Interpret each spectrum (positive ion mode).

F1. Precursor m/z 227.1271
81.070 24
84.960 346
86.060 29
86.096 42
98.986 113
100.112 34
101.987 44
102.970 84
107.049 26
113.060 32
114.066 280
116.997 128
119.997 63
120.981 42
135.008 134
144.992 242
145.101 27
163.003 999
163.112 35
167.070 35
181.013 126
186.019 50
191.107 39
Tentative composition C12H19O4+. The call may need more than this one scan. Some main peaks are unassigned, so the spectrum may be mixed. tR 308 s.

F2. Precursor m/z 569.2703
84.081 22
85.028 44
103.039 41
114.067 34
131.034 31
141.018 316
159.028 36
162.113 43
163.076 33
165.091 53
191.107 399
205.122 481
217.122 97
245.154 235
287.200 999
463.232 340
Candidate ion formulas, none certain: C27H41N2O11+ 0.33; C30H42NaO9+ 0.16. tR 311 s.

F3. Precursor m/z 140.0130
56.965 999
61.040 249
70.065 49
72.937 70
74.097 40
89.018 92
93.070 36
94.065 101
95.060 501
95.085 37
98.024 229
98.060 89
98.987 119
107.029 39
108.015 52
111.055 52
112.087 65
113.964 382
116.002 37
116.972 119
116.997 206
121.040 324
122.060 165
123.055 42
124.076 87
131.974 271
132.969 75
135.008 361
Unknown. tR 308 s.

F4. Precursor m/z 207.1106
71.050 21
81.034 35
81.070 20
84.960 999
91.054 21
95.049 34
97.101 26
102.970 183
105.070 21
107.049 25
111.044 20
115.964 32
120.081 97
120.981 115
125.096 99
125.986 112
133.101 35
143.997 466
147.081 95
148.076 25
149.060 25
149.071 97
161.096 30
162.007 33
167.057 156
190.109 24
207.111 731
Tentative composition C9H16N2NaO2+. This ion alone may not settle the call. Some main peaks are unassigned, so the spectrum may be mixed. tR 309 s.

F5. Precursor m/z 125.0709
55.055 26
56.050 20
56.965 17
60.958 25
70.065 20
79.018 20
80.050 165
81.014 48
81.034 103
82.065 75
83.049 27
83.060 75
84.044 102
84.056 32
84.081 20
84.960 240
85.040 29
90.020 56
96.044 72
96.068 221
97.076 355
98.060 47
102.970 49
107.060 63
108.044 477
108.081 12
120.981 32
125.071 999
Likely formula C6H8N2O ([M+H]+, ion C6H9N2O+). Confidence 0.81. tR 308 s.
Peak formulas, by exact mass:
  m/z 55.055 C4H7+ (loss of C2H2N2O)
  m/z 56.050 C3H6N+ (loss of C3H3NO)
  m/z 70.065 C4H8N+ (loss of C2HNO)
  m/z 79.018 C5H3O+ (loss of CH6N2)
  m/z 80.050 C5H6N+ (loss of CH3NO)
  m/z 81.034 C5H5O+ (loss of CH4N2)
  m/z 82.065 C5H8N+ (loss of HNCO)
  m/z 83.049 C5H7O+ (loss of CH2N2)
  m/z 83.060 C4H7N2+ (loss of C2H2O)
  m/z 84.044 C4H6NO+ (loss of C2H3N)
  m/z 85.040 C3H5N2O+ (loss of C3H4)
  m/z 96.044 C5H6NO+ (loss of CH3N)
  m/z 97.076 C5H9N2+ (loss of CO)
  m/z 98.060 C5H8NO+ (loss of HCN)
  m/z 107.060 C6H7N2+ (loss of H2O)
  m/z 108.044 C6H6NO+ (loss of NH3)
  m/z 125.071 C6H9N2O+ (precursor)

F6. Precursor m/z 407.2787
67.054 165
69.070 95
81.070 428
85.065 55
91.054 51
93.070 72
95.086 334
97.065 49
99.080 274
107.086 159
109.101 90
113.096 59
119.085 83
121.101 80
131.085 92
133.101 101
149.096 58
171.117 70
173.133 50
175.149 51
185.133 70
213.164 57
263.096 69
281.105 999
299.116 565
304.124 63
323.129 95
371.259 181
Tentative composition C24H39O5+. Confidence 0.65. tR 310 s.
Peak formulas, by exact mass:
  m/z 67.054 C5H7+
  m/z 69.070 C5H9+
  m/z 81.070 C6H9+
  m/z 85.065 C5H9O+
  m/z 91.054 C7H7+
  m/z 93.070 C7H9+
  m/z 95.086 C7H11+
  m/z 97.065 C6H9O+
  m/z 99.080 C6H11O+
  m/z 107.086 C8H11+
  m/z 109.101 C8H13+
  m/z 113.096 C7H13O+
  m/z 119.085 C9H11+
  m/z 121.101 C9H13+
  m/z 131.085 C10H11+
  m/z 133.101 C10H13+
  m/z 149.096 C10H13O+
  m/z 171.117 C13H15+
  m/z 173.133 C13H17+
  m/z 185.133 C14H17+
  m/z 213.164 C16H21+
  m/z 371.259 C24H35O3+ (loss of 2 H2O)

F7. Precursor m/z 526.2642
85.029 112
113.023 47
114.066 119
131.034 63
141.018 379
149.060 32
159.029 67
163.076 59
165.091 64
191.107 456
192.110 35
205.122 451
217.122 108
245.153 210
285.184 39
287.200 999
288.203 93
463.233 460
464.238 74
Likely formula C26H36O10 ([M+NH4]+, ion C26H40NO10+). Likely class: Prenol lipids. Confidence 0.88. tR 311 s.
Peak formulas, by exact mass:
  m/z 85.029 C4H5O2+
  m/z 113.023 C5H5O3+
  m/z 131.034 C5H7O4+
  m/z 141.018 C6H5O4+
  m/z 159.029 C6H7O5+
  m/z 163.076 C10H11O2+
  m/z 165.091 C10H13O2+
  m/z 191.107 C12H15O2+
  m/z 205.122 C13H17O2+
  m/z 217.122 C14H17O2+
  m/z 245.153 C16H21O2+
  m/z 287.200 C19H27O2+
  m/z 463.233 C25H35O8+ (loss of CH5NO2)

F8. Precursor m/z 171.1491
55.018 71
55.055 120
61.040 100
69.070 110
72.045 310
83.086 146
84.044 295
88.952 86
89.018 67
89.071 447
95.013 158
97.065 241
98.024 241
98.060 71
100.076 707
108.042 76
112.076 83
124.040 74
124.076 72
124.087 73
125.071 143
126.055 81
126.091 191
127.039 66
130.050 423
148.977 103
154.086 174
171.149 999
Tentatively 3-Cyclohexyl-1,1-dimethylurea, CN(C)C(=O)NC1CCCCC1 or a related isomer (C9H18N2O, [M+H]+). Confidence 0.52. tR 308 s.
Peak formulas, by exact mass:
  m/z 55.018 C3H3O+
  m/z 55.055 C4H7+
  m/z 69.070 C5H9+
  m/z 72.045 C3H6NO+ (loss of C6H13N)
  m/z 83.086 C6H11+ (loss of C3H8N2O)
  m/z 84.044 C4H6NO+ (loss of C5H13N)
  m/z 89.071 C3H9N2O+ (loss of C6H10)
  m/z 97.065 C6H9O+ (loss of C3H10N2)
  m/z 98.060 C5H8NO+ (loss of C4H11N)
  m/z 100.076 C5H10NO+ (loss of C4H9N)
  m/z 112.076 C6H10NO+ (loss of C3H9N)
  m/z 126.091 C7H12NO+ (loss of C2H7N)
  m/z 171.149 C9H19N2O+ (precursor)
Possible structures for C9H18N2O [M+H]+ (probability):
  3-Cyclohexyl-1,1-dimethylurea, CN(C)C(=O)NC1CCCCC1, p=41%
  none of these, p=59%

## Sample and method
Organism: Homo sapiens
MS platform: Q Exactive
Sample: material: urine; method: C18 RP-UHPLC, positive mode, Q Exactive; clinical group: no diabetes, overweight
Study: IIN - Seed Urine Data
Keywords: Urine, Diabetes, Human
Repository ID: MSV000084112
